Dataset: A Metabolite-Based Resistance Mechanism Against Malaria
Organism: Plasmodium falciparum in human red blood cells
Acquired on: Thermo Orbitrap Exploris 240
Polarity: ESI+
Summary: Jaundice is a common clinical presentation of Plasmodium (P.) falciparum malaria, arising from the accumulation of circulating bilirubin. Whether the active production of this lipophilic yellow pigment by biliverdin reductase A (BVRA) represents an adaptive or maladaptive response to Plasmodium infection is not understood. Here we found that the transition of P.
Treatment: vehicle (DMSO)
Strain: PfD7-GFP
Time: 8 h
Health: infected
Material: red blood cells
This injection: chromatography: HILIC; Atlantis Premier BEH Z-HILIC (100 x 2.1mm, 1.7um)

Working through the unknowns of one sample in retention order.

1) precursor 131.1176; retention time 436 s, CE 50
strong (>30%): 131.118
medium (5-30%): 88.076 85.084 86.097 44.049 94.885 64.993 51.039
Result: Ion C6H15N2O+, likely [M+H]+ of C6H14N2O; structure open. Estimated probability 0.72.
Annotated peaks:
- 44.049 C2H6N+
- 86.097 C5H12N+
- 88.076 C4H10NO+
- 131.118 C6H15N2O+ (precursor)

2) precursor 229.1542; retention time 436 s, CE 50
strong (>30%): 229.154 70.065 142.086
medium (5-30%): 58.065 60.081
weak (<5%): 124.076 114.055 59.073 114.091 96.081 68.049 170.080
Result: Tentatively Tmap, CC(C(=O)N1CCCC1C(=O)[O-])[N+](C)(C)C (C11H21N2O3, [M]+). Estimated probability 0.70.
Possible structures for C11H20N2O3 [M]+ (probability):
- Tmap, CC(C(=O)N1CCCC1C(=O)[O-])[N+](C)(C)C: 70%
- none of these: 30%
Annotated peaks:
- 58.065 C3H8N+
- 60.081 C3H10N+
- 70.065 C4H8N+
- 96.081 C6H10N+
- 114.055 C5H8NO2+
- 114.091 C6H12NO+
- 124.076 C7H10NO+
- 142.086 C7H12NO2+
- 229.154 C11H21N2O3+ (precursor)

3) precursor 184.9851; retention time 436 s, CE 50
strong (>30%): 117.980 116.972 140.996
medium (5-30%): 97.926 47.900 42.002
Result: Reads as inorganic or metal-containing ion. Estimated probability 0.65.

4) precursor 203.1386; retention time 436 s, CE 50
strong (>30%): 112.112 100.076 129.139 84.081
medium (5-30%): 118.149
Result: Tentatively N-Acetylisoputreanine, CC(=O)NCCCNCCCC(=O)O (C9H18N2O3, [M+H]+). Estimated probability 0.55. The spectrum may be mixed.
Possible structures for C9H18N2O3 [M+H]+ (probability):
- N-Acetylisoputreanine, CC(=O)NCCCNCCCC(=O)O: 55%
- none of these: 45%
Annotated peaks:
- 84.081 C5H10N+
- 100.076 C5H10NO+
- 112.112 C7H14N+
- 129.139 C7H17N2+

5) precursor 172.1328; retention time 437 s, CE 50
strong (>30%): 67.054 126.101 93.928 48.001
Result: Ion formula C9H18NO2+; adduct and structure open.

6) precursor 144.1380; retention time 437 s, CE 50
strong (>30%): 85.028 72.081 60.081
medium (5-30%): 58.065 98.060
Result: Ion formula C8H18NO+; adduct and structure open. Estimated probability 1.00. The spectrum may be mixed.
Possible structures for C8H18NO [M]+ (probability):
- CC(=O)C(C)C[N+](C)(C)C (in silico): 12%
- N,N,N-trimethyl-N-(4-oxopentyl)ammonium, CC(=O)CCC[N+](C)(C)C: 11%
- Butyro-betaine, CCCC(=O)C[N+](C)(C)C: 8%
- trimethyl(pentanoyl)azanium, CCCCC(=O)[N+](C)(C)C: 5%
- none of these: 64%
Annotated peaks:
- 58.065 C3H8N+
- 60.081 C3H10N+
- 72.081 C4H10N+

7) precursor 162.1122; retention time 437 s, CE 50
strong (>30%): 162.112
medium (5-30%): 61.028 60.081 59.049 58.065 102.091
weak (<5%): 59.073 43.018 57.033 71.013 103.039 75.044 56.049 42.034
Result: Tentatively (2-hydroxy-3-methoxy-3-oxopropyl)-trimethylazanium, COC(=O)C(O)C[N+](C)(C)C (C7H16NO3, [M]+). Estimated probability 0.56.
Possible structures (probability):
- (2-hydroxy-3-methoxy-3-oxopropyl)-trimethylazanium, COC(=O)C(O)C[N+](C)(C)C as [M]+: 56%
- (2-carboxy-2-methoxyethyl)-trimethylazanium, COC(C[N+](C)(C)C)C(=O)[O-] as [M]+: 19%
- Carnitine, C[N+](C)(C)CC(O)CC(=O)O as [M]+: 5%
- none of these: 20%
Annotated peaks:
- 42.034 C2H4N+
- 43.018 C2H3O+
- 56.049 C3H6N+
- 57.033 C3H5O+
- 58.065 C3H8N+
- 59.049 C3H7O+
- 60.081 C3H10N+
- 61.028 C2H5O2+
- 71.013 C3H3O2+
- 75.044 C3H7O2+
- 102.091 C5H12NO+
- 103.039 C4H7O3+
- 162.112 C7H16NO3+ (precursor)

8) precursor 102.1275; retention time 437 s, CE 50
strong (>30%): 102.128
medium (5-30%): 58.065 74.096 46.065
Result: Likely Triethylamine, CCN(CC)CC (C6H15N, [M+H]+). Estimated probability 0.71.
Possible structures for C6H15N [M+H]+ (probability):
- Triethylamine, CCN(CC)CC: 71%
- none of these: 29%
Annotated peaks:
- 46.065 C2H8N+
- 58.065 C3H8N+
- 74.096 C4H12N+
- 102.128 C6H16N+ (precursor)

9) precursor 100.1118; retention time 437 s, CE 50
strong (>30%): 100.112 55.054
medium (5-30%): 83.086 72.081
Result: Ion C6H14N+, likely [M+H]+ of C6H13N; structure open. Estimated probability 0.88.
Possible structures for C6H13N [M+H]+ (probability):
- Cyclohexylamine, NC1CCCCC1: 12%
- 2,2,3,3-tetramethylaziridine, CC1(C)NC1(C)C: 4%
- none of these: 84%
Annotated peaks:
- 55.054 C4H7+
- 72.081 C4H10N+
- 83.086 C6H11+
- 100.112 C6H14N+ (precursor)

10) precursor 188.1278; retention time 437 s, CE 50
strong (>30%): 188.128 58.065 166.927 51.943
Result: Ion formula C9H18NO3+; adduct and structure open.

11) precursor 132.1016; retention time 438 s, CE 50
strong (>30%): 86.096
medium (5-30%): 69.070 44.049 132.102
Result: [M+H]+ of C6H13NO2; probably Leucine, CC(C)CC(N)C(=O)O or a near isomer. Estimated probability 0.82.
Possible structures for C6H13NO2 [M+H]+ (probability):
- Leucine, CC(C)CC(N)C(=O)O: 82%
- none of these: 18%
Annotated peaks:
- 44.049 C2H6N+
- 69.070 C5H9+
- 86.096 C5H12N+
- 132.102 C6H14NO2+ (precursor)

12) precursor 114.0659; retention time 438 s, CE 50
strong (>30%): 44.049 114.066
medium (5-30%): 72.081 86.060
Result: Likely Creatinine, CN1CC(=O)NC1=N (C4H7N3O, [M+H]+). Likely class: Carboxylic acids and derivatives. Estimated probability 0.87.
Possible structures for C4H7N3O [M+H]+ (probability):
- Creatinine, CN1CC(=O)NC1=N: 87%
- none of these: 13%
Annotated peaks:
- 44.049 C2H6N+
- 114.066 C4H8N3O+ (precursor)

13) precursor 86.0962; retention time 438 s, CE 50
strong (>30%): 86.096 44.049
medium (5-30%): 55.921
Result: Ion formula C5H12N+; adduct and structure open. This scan alone may not settle the call. Estimated probability 0.97.
Annotated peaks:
- 44.049 C2H6N+
- 86.096 C5H12N+ (precursor)

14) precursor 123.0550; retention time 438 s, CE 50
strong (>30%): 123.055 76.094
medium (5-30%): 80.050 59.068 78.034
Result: Tentative composition C6H7N2O+. Possibly formed in the source.

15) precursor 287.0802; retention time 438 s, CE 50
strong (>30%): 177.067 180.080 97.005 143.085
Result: Tentatively CCC1(COP(C)(=O)OC)COP(C)(=O)OC1 (C9H20O6P2, [M+H]+). This scan alone may not settle the call. Estimated probability 0.66.
Possible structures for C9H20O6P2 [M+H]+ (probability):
- CCC1(COP(C)(=O)OC)COP(C)(=O)OC1: 66%
- none of these: 34%
Annotated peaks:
- 97.005 CH6O3P+
- 177.067 C7H14O3P+

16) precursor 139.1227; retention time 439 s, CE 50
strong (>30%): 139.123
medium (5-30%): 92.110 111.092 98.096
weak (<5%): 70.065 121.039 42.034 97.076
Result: Ion formula C8H15N2+; adduct and structure open. Estimated probability 0.99.
Annotated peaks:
- 42.034 C2H4N+
- 70.065 C4H8N+
- 97.076 C5H9N2+
- 98.096 C6H12N+
- 111.092 C6H11N2+
- 139.123 C8H15N2+ (precursor)

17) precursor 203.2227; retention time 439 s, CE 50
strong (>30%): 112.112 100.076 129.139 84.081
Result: Ion formula C10H27N4+; adduct and structure open. This scan alone may not settle the call. Much of the strong signal is not assigned to this ion.

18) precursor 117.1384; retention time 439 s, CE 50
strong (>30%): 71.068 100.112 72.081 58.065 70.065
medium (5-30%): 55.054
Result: Ion C6H17N2+, likely [M+H]+ of C6H16N2; structure open. Likely class: Organonitrogen compounds. Estimated probability 0.99. The spectrum may be mixed.
Possible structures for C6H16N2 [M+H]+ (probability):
- N',N',2-trimethylpropane-1,3-diamine, CC(CN)CN(C)C: 12%
- N',N'-dimethylbutane-1,4-diamine, CN(C)CCCCN: 9%
- none of these: 79%
Annotated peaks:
- 55.054 C4H7+
- 58.065 C3H8N+
- 72.081 C4H10N+
- 100.112 C6H14N+

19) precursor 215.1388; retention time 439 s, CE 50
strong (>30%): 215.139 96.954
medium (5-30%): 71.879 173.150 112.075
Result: Ion formula C10H19N2O3+; adduct and structure open. This scan alone may not settle the call.

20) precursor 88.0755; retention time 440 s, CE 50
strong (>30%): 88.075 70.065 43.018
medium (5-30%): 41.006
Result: Ion C4H10NO+, likely [M+H]+ of C4H9NO; structure open. Estimated probability 0.77.
Possible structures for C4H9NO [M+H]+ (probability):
- 3-aminobut-3-en-2-ol, C=C(N)C(C)O: 14%
- 2-(1-Aziridinyl)ethanol, OCCN1CC1: 5%
- (1-methylaziridin-2-yl)methanol, CN1CC1CO: 3%
- none of these: 78%
Annotated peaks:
- 43.018 C2H3O+
- 70.065 C4H8N+
- 88.075 C4H10NO+ (precursor)

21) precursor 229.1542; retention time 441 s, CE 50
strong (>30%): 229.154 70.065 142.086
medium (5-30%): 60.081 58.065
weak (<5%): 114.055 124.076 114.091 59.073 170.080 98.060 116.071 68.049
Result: Tentatively Tmap, CC(C(=O)N1CCCC1C(=O)[O-])[N+](C)(C)C (C11H21N2O3, [M]+). Likely class: Carboxylic acids and derivatives. Estimated probability 0.70.
Possible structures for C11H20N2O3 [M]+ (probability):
- Tmap, CC(C(=O)N1CCCC1C(=O)[O-])[N+](C)(C)C: 70%
- none of these: 30%
Annotated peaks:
- 58.065 C3H8N+
- 60.081 C3H10N+
- 70.065 C4H8N+
- 114.055 C5H8NO2+
- 124.076 C7H10NO+
- 142.086 C7H12NO2+
- 229.154 C11H21N2O3+ (precursor)

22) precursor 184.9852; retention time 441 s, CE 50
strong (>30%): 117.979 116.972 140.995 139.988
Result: Reads as inorganic or metal-containing ion. Estimated probability 0.65.
